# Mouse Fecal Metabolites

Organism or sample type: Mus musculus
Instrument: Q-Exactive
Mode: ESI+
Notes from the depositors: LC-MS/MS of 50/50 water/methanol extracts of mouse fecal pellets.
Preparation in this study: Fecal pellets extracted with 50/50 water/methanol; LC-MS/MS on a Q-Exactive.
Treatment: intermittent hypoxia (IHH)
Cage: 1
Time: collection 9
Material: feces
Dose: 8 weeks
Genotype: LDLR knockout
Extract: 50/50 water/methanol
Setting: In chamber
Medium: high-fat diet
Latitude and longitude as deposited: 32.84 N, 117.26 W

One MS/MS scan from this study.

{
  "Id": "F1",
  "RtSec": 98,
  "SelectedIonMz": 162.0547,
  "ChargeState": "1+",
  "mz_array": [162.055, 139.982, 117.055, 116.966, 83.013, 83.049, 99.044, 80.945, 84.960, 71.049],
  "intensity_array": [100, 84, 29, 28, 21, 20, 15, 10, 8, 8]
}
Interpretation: Best ion formula, uncertain: C9H8NO2+. Possibly formed in the source.
